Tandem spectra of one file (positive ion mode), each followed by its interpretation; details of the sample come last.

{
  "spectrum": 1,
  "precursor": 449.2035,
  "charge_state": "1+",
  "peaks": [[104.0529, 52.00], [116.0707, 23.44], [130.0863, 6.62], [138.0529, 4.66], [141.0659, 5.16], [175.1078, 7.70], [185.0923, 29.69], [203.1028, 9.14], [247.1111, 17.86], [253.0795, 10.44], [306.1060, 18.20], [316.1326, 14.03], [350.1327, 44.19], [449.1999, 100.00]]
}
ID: Fragments with one fitting formula: 141.0659 C6H9N2O2+, 130.0863 C6H12NO2+, 116.0707 C5H10NO2+. Formula: undetermined. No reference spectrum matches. Elutes at 98 s.

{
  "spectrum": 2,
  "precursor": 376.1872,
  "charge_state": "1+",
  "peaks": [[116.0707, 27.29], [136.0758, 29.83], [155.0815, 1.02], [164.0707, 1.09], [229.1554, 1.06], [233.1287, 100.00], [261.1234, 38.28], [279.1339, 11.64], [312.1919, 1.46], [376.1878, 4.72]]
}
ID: [M+H]+ of C19H25N3O5; probably Pro-Tyr-Pro, O=C(NC(Cc1ccc(O)cc1)C(=O)N1CCCC1C(=O)O)C1CCCN1 or a near isomer. Confidence 0.73. Elutes at 84 s.
Chance of each structure for C19H25N3O5 [M+H]+: Pro-Tyr-Pro, O=C(NC(Cc1ccc(O)cc1)C(=O)N1CCCC1C(=O)O)C1CCCN1: 0.73; other: 0.27
Peaks: m/z 116.0707 C5H10NO2+; m/z 136.0758 C8H10NO+; m/z 233.1287 C13H17N2O2+; m/z 261.1234 C14H17N2O3+; m/z 279.1339 C14H19N2O4+ loss of C5H7NO; m/z 376.1878 precursor

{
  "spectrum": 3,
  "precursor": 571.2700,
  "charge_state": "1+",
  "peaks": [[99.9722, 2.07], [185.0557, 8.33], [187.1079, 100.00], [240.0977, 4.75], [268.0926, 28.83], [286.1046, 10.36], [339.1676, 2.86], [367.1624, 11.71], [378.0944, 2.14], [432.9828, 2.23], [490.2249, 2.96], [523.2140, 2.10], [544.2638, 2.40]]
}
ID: Likely formula C24H38N6O10 ([M+H]+, ion C24H39N6O10+). Confidence 0.83. Elutes at 94 s.
Peaks: m/z 185.0557 C7H9N2O4+; m/z 187.1079 C8H15N2O3+; m/z 240.0977 C10H14N3O4+; m/z 268.0926 C11H14N3O5+; m/z 367.1624 C16H23N4O6+

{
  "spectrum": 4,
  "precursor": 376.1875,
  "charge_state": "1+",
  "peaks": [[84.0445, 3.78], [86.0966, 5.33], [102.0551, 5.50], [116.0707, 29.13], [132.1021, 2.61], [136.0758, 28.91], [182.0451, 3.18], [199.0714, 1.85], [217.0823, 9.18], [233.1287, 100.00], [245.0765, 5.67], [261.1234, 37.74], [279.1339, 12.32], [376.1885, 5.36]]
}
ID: [M+H]+ of C19H25N3O5; probably Pro-Tyr-Pro, O=C(NC(Cc1ccc(O)cc1)C(=O)N1CCCC1C(=O)O)C1CCCN1 or a near isomer. Confidence 0.72. Elutes at 78 s.
Chance of each structure for C19H25N3O5 [M+H]+: Pro-Tyr-Pro, O=C(NC(Cc1ccc(O)cc1)C(=O)N1CCCC1C(=O)O)C1CCCN1: 0.72; other: 0.28
Peaks: m/z 86.0966 C5H12N+; m/z 102.0551 C4H8NO2+; m/z 116.0707 C5H10NO2+; m/z 136.0758 C8H10NO+; m/z 217.0823 C8H13N2O5+; m/z 233.1287 C13H17N2O2+; m/z 261.1234 C14H17N2O3+; m/z 279.1339 C14H19N2O4+ loss of C5H7NO; m/z 376.1885 precursor

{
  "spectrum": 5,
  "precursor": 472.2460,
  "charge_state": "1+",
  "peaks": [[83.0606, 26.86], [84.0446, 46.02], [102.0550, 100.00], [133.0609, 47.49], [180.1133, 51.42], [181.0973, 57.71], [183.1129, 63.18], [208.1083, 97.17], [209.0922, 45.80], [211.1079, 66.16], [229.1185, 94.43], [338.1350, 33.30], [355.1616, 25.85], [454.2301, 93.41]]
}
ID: Fragments with one fitting formula: 102.0550 C4H8NO2+, 84.0446 C4H6NO+, 83.0606 C4H7N2+. Commonly read as 84.0446 (glutamate or glutamine fragment), though other structures fit. Formula: undetermined. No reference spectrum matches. Elutes at 74 s.

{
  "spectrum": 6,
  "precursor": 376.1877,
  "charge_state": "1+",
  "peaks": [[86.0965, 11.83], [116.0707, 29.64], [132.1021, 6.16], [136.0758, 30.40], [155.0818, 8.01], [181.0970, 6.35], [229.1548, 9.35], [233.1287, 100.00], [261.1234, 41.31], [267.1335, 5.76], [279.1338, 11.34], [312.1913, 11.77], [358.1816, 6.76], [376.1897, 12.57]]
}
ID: [M+H]+ of C19H25N3O5; probably Pro-Tyr-Pro, O=C(NC(Cc1ccc(O)cc1)C(=O)N1CCCC1C(=O)O)C1CCCN1 or a near isomer. Confidence 0.70. Elutes at 90 s.
Chance of each structure for C19H25N3O5 [M+H]+: Pro-Tyr-Pro, O=C(NC(Cc1ccc(O)cc1)C(=O)N1CCCC1C(=O)O)C1CCCN1: 0.70; other: 0.30
Peaks: m/z 86.0965 C5H12N+; m/z 116.0707 C5H10NO2+; m/z 132.1021 C6H14NO2+; m/z 136.0758 C8H10NO+; m/z 155.0818 C7H11N2O2+; m/z 181.0970 C9H13N2O2+; m/z 229.1548 C11H21N2O3+; m/z 233.1287 C13H17N2O2+; m/z 261.1234 C14H17N2O3+; m/z 267.1335 C13H19N2O4+; m/z 279.1338 C14H19N2O4+ loss of C5H7NO; m/z 376.1897 precursor

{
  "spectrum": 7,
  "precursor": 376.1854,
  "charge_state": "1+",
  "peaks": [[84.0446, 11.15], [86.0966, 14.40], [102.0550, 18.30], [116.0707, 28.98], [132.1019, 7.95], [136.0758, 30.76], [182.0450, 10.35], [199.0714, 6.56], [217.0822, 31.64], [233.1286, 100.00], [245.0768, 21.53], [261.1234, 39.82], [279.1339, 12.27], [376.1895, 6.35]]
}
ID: Ion formula probably C19H26N3O5+. A better scan would help confirm this. Confidence 0.68. Elutes at 75 s.
Chance of each structure for C19H25N3O5 [M+H]+: Pro-Tyr-Pro, O=C(NC(Cc1ccc(O)cc1)C(=O)N1CCCC1C(=O)O)C1CCCN1: 0.41; other: 0.59
Peaks: m/z 84.0446 C4H6NO+; m/z 86.0966 C5H12N+; m/z 102.0550 C4H8NO2+; m/z 116.0707 C5H10NO2+; m/z 132.1019 C6H14NO2+; m/z 136.0758 C8H10NO+; m/z 182.0450 C8H8NO4+; m/z 199.0714 C8H11N2O4+; m/z 217.0822 C8H13N2O5+; m/z 233.1286 C13H17N2O2+; m/z 261.1234 C14H17N2O3+; m/z 279.1339 C14H19N2O4+ loss of C5H7NO; m/z 376.1895 precursor

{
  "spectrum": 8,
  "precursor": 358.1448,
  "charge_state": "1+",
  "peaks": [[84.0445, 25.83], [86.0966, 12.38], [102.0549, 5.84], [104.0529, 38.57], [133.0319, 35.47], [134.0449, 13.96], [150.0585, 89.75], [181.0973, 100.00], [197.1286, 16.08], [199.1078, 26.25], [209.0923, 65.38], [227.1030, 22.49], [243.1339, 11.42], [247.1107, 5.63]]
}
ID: Ion formula probably C15H24N3O5S+. Confidence 0.77. Elutes at 100 s.
Peaks: m/z 84.0445 C4H6NO+; m/z 86.0966 C5H12N+; m/z 102.0549 C4H8NO2+; m/z 104.0529 C4H10NS+; m/z 133.0319 C5H9O2S+; m/z 134.0449 C4H8NO4+; m/z 150.0585 C5H12NO2S+; m/z 181.0973 C9H13N2O2+; m/z 197.1286 C10H17N2O2+; m/z 199.1078 C9H15N2O3+; m/z 209.0923 C10H13N2O3+; m/z 227.1030 C10H15N2O4+; m/z 243.1339 C11H19N2O4+; m/z 247.1107 C10H19N2O3S+

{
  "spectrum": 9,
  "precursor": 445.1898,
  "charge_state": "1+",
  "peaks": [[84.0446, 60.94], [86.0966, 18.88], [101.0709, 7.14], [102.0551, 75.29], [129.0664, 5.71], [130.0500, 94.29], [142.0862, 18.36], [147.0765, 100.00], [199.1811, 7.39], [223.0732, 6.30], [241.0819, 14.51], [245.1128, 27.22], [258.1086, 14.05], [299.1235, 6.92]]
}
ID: Likely magnesium adduct ion: MgC16H36NO9Cl+. Confidence 0.55. Elutes at 90 s.

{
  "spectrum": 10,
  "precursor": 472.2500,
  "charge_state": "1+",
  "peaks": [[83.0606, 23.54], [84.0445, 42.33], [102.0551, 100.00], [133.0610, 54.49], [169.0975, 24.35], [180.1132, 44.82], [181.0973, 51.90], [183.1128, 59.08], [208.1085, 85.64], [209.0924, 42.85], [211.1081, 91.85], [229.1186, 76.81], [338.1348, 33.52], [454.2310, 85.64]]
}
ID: Fragments with one fitting formula: 169.0975 C8H13N2O2+, 102.0551 C4H8NO2+, 84.0445 C4H6NO+, 83.0606 C4H7N2+. Commonly read as 84.0445 (glutamate or glutamine fragment), though other structures fit. Formula: undetermined. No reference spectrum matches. Elutes at 88 s.

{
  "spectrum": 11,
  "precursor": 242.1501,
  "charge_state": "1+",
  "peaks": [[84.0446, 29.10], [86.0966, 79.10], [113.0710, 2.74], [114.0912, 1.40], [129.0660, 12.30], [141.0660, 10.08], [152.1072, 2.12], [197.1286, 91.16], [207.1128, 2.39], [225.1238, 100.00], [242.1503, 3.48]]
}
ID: Tentatively CC(C)CC1NC(=O)C(CCC(N)=O)NC1=O or a related isomer (C11H19N3O3, [M+H]+). Confidence 0.64. Elutes at 79 s.
Chance of each structure for C11H19N3O3 [M+H]+: CC(C)CC1NC(=O)C(CCC(N)=O)NC1=O: 0.64; 3-(5-butan-2-yl-3,6-dioxopiperazin-2-yl)propanamide, CCC(C)C1NC(=O)C(CCC(N)=O)NC1=O (in silico): 0.03; other: 0.33
Peaks: m/z 84.0446 C4H6NO+; m/z 86.0966 C5H12N+; m/z 129.0660 C5H9N2O2+; m/z 141.0660 C6H9N2O2+; m/z 197.1286 C10H17N2O2+ loss of CH3NO; m/z 225.1238 C11H17N2O3+ loss of NH3; m/z 242.1503 precursor

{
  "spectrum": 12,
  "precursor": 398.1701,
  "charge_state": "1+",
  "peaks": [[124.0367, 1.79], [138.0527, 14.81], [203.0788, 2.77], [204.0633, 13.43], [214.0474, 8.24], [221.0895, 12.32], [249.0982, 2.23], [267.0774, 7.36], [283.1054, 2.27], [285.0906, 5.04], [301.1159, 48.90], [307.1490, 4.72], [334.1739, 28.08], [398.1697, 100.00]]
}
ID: Likely formula C19H25N3O5 ([M+Na]+, ion C19H25N3NaO5+). Another ion of the same compound would help confirm this. Confidence 0.70. Elutes at 86 s.
Peaks: m/z 138.0527 C5H9NNaO2+; m/z 203.0788 C9H12N2NaO2+; m/z 204.0633 C9H11NNaO3+; m/z 214.0474 C10H9NNaO3+; m/z 221.0895 C9H14N2NaO3+; m/z 283.1054 C14H16N2NaO3+; m/z 301.1159 C14H18N2NaO4+ loss of C5H7NO; m/z 398.1697 precursor

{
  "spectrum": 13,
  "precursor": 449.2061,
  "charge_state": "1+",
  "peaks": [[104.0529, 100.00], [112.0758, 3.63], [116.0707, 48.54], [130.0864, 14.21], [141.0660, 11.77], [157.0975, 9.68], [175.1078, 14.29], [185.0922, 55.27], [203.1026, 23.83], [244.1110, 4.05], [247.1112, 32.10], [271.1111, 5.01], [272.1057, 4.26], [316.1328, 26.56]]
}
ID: Tentatively CSCCC(NC(=O)C(NC(=O)C(N)C(C)O)C(C)O)C(=O)N1CCCC1C(=O)O or a related isomer (C18H32N4O7S, [M+H]+). Likely class: Carboxylic acids and derivatives. Confidence 0.55. Elutes at 94 s.
Chance of each structure for C18H32N4O7S [M+H]+: CSCCC(NC(=O)C(NC(=O)C(N)C(C)O)C(C)O)C(=O)N1CCCC1C(=O)O: 0.55; other: 0.45
Peaks: m/z 104.0529 C4H10NS+; m/z 116.0707 C5H10NO2+; m/z 130.0864 C6H12NO2+; m/z 141.0660 C6H9N2O2+; m/z 157.0975 C7H13N2O2+; m/z 175.1078 C7H15N2O3+; m/z 185.0922 C8H13N2O3+; m/z 203.1026 C8H15N2O4+; m/z 244.1110 C10H18N3O2S+; m/z 247.1112 C10H19N2O3S+; m/z 271.1111 C12H19N2O3S+; m/z 272.1057 C11H18N3O3S+; m/z 316.1328 C13H22N3O4S+

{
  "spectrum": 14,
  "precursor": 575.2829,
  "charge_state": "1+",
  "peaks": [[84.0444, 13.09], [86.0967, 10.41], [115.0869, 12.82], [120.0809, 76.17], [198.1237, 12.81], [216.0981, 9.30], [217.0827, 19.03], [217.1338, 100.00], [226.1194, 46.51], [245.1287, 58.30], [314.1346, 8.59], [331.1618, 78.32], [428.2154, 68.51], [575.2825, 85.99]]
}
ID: [M+H]+ of C27H38N6O8; probably NC(=O)CCC(NC(=O)C1CCCN1C(=O)C1CCCN1C(=O)C(N)Cc1ccccc1)C(=O)NC(CO)C(=O)O or a near isomer. Likely class: Polypeptides. Confidence 0.78. Elutes at 84 s.
Chance of each structure for C27H38N6O8 [M+H]+: NC(=O)CCC(NC(=O)C1CCCN1C(=O)C1CCCN1C(=O)C(N)Cc1ccccc1)C(=O)NC(CO)C(=O)O: 0.78; other: 0.22
Peaks: m/z 84.0444 C4H6NO+; m/z 86.0967 C5H12N+; m/z 115.0869 C5H11N2O+; m/z 120.0809 C8H10N+; m/z 198.1237 C9H16N3O2+; m/z 216.0981 C8H14N3O4+; m/z 217.1338 C13H17N2O+; m/z 226.1194 C10H16N3O3+; m/z 245.1287 C14H17N2O2+; m/z 314.1346 C13H20N3O6+; m/z 331.1618 C13H23N4O6+; m/z 428.2154 C18H30N5O7+; m/z 575.2825 precursor

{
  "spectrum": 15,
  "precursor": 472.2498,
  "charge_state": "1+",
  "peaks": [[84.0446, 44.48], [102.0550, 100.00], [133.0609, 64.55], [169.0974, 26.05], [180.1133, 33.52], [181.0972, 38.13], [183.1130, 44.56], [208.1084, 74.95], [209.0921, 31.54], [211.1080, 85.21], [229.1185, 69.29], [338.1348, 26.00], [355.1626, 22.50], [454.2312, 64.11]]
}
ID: Fragments with one fitting formula: 169.0974 C8H13N2O2+, 102.0550 C4H8NO2+, 84.0446 C4H6NO+. Commonly read as 84.0446 (glutamate or glutamine fragment), though other structures fit. Formula: undetermined. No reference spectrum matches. Elutes at 84 s.

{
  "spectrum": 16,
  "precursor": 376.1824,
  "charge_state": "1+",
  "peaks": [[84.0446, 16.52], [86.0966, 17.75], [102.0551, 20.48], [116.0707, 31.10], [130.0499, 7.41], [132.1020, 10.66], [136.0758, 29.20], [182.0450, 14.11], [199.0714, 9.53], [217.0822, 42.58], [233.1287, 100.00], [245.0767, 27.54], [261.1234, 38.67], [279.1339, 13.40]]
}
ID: Fragments with one fitting formula: 136.0758 C8H10NO+, 132.1020 C6H14NO2+, 130.0499 C5H8NO3+, 116.0707 C5H10NO2+, 102.0551 C4H8NO2+, 86.0966 C5H12N+, 84.0446 C4H6NO+. Commonly read as 136.0758 (tyrosine immonium), 86.0966 (leucine or isoleucine immonium), 84.0446 (glutamate or glutamine fragment), though other structures fit. Formula: undetermined. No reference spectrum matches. Elutes at 74 s.

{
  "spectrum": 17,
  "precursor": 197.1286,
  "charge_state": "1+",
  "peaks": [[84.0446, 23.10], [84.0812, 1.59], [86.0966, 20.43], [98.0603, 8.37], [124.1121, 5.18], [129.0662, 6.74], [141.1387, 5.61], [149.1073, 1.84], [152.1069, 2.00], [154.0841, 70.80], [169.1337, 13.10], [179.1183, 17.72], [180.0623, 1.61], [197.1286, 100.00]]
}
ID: Composition C10H17N2O2+; not identified further. Confidence 1.00. Elutes at 102 s.
Peaks: m/z 84.0446 C4H6NO+; m/z 86.0966 C5H12N+; m/z 98.0603 C5H8NO+ loss of C5H9NO; m/z 124.1121 C8H14N+ loss of C2H3NO2; m/z 129.0662 C5H9N2O2+ loss of C5H8; m/z 141.1387 C8H17N2+ loss of C2O2; m/z 169.1337 C9H17N2O+ loss of CO; m/z 179.1183 C10H15N2O+ loss of H2O; m/z 197.1286 precursor

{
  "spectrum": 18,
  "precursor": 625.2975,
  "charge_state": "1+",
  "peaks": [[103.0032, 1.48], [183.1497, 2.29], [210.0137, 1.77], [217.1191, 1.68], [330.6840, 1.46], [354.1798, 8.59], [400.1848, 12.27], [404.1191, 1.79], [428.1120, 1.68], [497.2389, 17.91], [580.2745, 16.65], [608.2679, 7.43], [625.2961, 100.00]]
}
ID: Tentatively CC(C)C(N)C(=O)N1CCCC1C(=O)NC(Cc1ccc(O)cc1)C(=O)N1CCCC1C(=O)NC(CCC(N)=O)C(=O)O or a related isomer (C29H42N6O8, [M+Na]+). Confidence 0.51. Elutes at 109 s.
Chance of each structure for C29H42N6O8 [M+Na]+: CC(C)C(N)C(=O)N1CCCC1C(=O)NC(Cc1ccc(O)cc1)C(=O)N1CCCC1C(=O)NC(CCC(N)=O)C(=O)O: 0.51; CC(C)C(NC(=O)C1CCCN1)C(=O)NC(Cc1ccc(O)cc1)C(=O)N1CCCC1C(=O)NC(CCC(N)=O)C(=O)O (in silico): 0.03; other: 0.46
Peaks: m/z 103.0032 C3H3O4+; m/z 183.1497 C10H19N2O+; m/z 354.1798 C18H25N3NaO3+; m/z 400.1848 C19H27N3NaO5+; m/z 580.2745 C28H39N5NaO7+ loss of CH3NO; m/z 608.2679 C29H39N5NaO8+ loss of NH3; m/z 625.2961 precursor

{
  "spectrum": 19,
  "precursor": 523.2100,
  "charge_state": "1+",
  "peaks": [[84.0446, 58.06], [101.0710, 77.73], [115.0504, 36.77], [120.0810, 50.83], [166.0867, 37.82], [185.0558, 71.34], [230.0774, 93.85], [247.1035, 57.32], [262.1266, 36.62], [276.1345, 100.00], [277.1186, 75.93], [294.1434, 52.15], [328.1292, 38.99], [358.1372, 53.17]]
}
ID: Fragments with one fitting formula: 166.0867 C9H12NO2+, 120.0810 C8H10N+, 115.0504 C4H7N2O2+, 101.0710 C4H9N2O+, 84.0446 C4H6NO+. Commonly read as 120.0810 (phenylalanine immonium), 84.0446 (glutamate or glutamine fragment), though other structures fit. Formula: undetermined. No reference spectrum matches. Elutes at 92 s.

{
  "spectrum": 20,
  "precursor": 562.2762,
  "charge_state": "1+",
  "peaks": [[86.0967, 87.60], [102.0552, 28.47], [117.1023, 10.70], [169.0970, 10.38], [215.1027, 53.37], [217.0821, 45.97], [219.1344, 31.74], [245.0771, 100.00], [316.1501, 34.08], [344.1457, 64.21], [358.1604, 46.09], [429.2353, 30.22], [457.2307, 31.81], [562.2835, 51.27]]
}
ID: Fragments with one fitting formula: 117.1023 C5H13N2O+, 102.0552 C4H8NO2+, 86.0967 C5H12N+. Commonly read as 86.0967 (leucine or isoleucine immonium), though other structures fit. Candidate ion formulas, none certain: C28H40N3O9+ 0.26. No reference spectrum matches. Elutes at 77 s.

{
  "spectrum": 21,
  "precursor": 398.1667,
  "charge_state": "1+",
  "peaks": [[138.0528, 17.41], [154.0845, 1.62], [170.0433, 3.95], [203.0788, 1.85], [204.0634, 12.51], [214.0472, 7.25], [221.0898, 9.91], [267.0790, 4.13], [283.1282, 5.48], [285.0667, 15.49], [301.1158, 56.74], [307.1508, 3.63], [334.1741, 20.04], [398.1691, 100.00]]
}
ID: Tentatively Pro-Tyr-Pro, O=C(NC(Cc1ccc(O)cc1)C(=O)N1CCCC1C(=O)O)C1CCCN1 or a related isomer (C19H25N3O5, [M+Na]+). Another ion of the same compound would help confirm this. Confidence 0.57. Elutes at 77 s.
Peaks: m/z 138.0528 C5H9NNaO2+; m/z 170.0433 C5H9NNaO4+; m/z 204.0634 C9H11NNaO3+; m/z 214.0472 C10H9NNaO3+; m/z 221.0898 C9H14N2NaO3+; m/z 283.1282 C13H19N2O5+; m/z 301.1158 C14H18N2NaO4+ loss of C5H7NO; m/z 398.1691 precursor

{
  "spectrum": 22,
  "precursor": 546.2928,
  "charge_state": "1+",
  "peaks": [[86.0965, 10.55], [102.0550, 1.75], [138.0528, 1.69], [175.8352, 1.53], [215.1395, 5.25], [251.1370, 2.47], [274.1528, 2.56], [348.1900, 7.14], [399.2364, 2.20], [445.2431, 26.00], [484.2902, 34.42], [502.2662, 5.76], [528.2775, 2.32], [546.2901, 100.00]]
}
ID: Fragments with one fitting formula: 102.0550 C4H8NO2+, 86.0965 C5H12N+. Commonly read as 86.0965 (leucine or isoleucine immonium), though other structures fit. Formula: undetermined. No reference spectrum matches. Elutes at 111 s.

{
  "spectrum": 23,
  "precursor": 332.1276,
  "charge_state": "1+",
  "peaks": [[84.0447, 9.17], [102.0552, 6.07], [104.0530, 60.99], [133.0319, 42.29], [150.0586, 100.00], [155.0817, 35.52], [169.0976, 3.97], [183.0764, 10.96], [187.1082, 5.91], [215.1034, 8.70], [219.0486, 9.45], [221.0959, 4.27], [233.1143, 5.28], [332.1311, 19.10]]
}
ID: Tentatively Glu-Ala-Met, CSCCC(NC(=O)C(C)NC(=O)C(N)CCC(=O)O)C(=O)O or a related isomer (C13H23N3O6S, [M+H-H2O]+). Confidence 0.50. Elutes at 82 s.
Chance of each structure: Glu-Ala-Met, CSCCC(NC(=O)C(C)NC(=O)C(N)CCC(=O)O)C(=O)O as [M+H-H2O]+: 0.29; CSCCC(NC(=O)C(C)NC(=O)C1CCC(=O)N1)C(=O)O as [M+H]+ (in silico): 0.10; other: 0.61
Peaks: m/z 84.0447 C4H6NO+; m/z 102.0552 C4H8NO2+; m/z 104.0530 C4H10NS+; m/z 133.0319 C5H9O2S+; m/z 150.0586 C5H12NO2S+; m/z 155.0817 C7H11N2O2+; m/z 183.0764 C8H11N2O3+; m/z 187.1082 C8H15N2O3+; m/z 215.1034 C9H15N2O4+; m/z 219.0486 C12H11O2S+; m/z 221.0959 C8H17N2O3S+; m/z 233.1143 C9H17N2O5+ loss of C4H5NS; m/z 332.1311 precursor

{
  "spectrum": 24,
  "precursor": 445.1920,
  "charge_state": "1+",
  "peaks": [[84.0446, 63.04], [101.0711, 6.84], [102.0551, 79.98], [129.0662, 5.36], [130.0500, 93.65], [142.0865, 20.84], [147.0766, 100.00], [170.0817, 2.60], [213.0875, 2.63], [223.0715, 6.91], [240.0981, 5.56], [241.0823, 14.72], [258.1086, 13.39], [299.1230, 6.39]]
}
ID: Likely magnesium adduct ion: MgC16H36NO9Cl+. Confidence 0.55. Elutes at 96 s.

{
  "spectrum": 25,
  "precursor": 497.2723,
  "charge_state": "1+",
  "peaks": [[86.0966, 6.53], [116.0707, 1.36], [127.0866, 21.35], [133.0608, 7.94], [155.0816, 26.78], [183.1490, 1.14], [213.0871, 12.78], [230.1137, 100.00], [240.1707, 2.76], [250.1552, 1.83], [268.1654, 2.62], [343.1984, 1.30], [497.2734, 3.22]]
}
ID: Tentatively CCC(C)C(NC(=O)C1CCCN1C(=O)CN)C(=O)N1CCCC1C(=O)NC(CC(N)=O)C(=O)O or a related isomer (C22H36N6O7, [M+H]+). Likely class: Polypeptides. Confidence 0.52. Elutes at 97 s.
Chance of each structure for C22H36N6O7 [M+H]+: CCC(C)C(NC(=O)C1CCCN1C(=O)CN)C(=O)N1CCCC1C(=O)NC(CC(N)=O)C(=O)O: 0.30; CC(C)CC(NC(=O)C1CCCN1C(=O)CN)C(=O)N1CCCC1C(=O)NC(CC(N)=O)C(=O)O (in silico): 0.10; other: 0.60
Peaks: m/z 86.0966 C5H12N+; m/z 127.0866 C6H11N2O+; m/z 133.0608 C4H9N2O3+; m/z 155.0816 C7H11N2O2+; m/z 213.0871 C9H13N2O4+; m/z 230.1137 C9H16N3O4+; m/z 497.2734 precursor

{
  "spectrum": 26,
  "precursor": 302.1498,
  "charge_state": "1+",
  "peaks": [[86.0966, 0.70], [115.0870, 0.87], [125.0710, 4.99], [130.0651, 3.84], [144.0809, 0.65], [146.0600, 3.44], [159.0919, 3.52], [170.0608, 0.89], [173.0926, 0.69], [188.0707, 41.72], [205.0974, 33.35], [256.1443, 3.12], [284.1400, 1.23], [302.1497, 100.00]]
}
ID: Tentatively prolyltryptophan, O=C(O)C(Cc1c[nH]c2ccccc12)NC(=O)C1CCCN1 or a related isomer (C16H19N3O3, [M+H]+). Likely class: Carboxylic acids and derivatives. Confidence 0.70. Elutes at 112 s.
Chance of each structure for C16H19N3O3 [M+H]+: prolyltryptophan, O=C(O)C(Cc1c[nH]c2ccccc12)NC(=O)C1CCCN1: 0.70; other: 0.30
Peaks: m/z 125.0710 C6H9N2O+; m/z 130.0651 C9H8N+; m/z 146.0600 C9H8NO+; m/z 159.0919 C10H11N2+; m/z 188.0707 C11H10NO2+; m/z 205.0974 C11H13N2O2+ loss of C5H7NO; m/z 256.1443 C15H18N3O+ loss of CH2O2; m/z 302.1497 precursor

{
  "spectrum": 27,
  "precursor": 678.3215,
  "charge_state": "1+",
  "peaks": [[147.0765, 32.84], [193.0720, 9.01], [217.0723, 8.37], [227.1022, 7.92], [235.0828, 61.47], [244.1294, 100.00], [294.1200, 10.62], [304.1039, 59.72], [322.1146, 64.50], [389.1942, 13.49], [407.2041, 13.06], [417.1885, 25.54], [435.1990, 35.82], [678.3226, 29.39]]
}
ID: Ion formula probably C29H44N9O10+. Likely class: Polypeptides. Confidence 0.85. Elutes at 91 s.
Peaks: m/z 147.0765 C5H11N2O3+; m/z 193.0720 C8H9N4O2+; m/z 217.0723 C10H9N4O2+; m/z 227.1022 C10H15N2O4+; m/z 235.0828 C10H11N4O3+; m/z 244.1294 C10H18N3O4+; m/z 389.1942 C18H25N6O4+; m/z 678.3226 precursor

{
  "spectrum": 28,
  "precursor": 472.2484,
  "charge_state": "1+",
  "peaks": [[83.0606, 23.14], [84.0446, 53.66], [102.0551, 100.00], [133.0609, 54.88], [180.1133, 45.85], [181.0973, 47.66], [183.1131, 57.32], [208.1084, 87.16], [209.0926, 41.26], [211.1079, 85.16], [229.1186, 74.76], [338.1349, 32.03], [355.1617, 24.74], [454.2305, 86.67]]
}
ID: Fragments with one fitting formula: 102.0551 C4H8NO2+, 84.0446 C4H6NO+, 83.0606 C4H7N2+. Commonly read as 84.0446 (glutamate or glutamine fragment), though other structures fit. Formula: undetermined. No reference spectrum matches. Elutes at 77 s.

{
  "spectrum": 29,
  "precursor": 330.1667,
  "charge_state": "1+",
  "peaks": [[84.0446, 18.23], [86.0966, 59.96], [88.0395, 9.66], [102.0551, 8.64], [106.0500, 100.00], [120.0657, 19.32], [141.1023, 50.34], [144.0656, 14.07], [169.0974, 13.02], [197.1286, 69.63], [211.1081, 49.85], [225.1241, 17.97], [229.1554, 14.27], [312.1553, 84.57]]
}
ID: Likely formula C14H23N3O6 ([M+H]+, ion C14H24N3O6+). Confidence 0.74. Elutes at 84 s.
Peaks: m/z 84.0446 C4H6NO+; m/z 86.0966 C5H12N+; m/z 88.0395 C3H6NO2+; m/z 102.0551 C4H8NO2+; m/z 106.0500 C3H8NO3+; m/z 120.0657 C4H10NO3+; m/z 141.1023 C7H13N2O+; m/z 144.0656 C6H10NO3+; m/z 169.0974 C8H13N2O2+; m/z 197.1286 C10H17N2O2+; m/z 211.1081 C10H15N2O3+; m/z 225.1241 C11H17N2O3+; m/z 229.1554 C11H21N2O3+; m/z 312.1553 C14H22N3O5+ loss of H2O

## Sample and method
Organisms in the study include: Pseudomonas, Bacillus
Mass spectrometer: Q Exactive
Sample metadata: medium: LB; time: 96 hours
Project: Pseud Bac timecourse
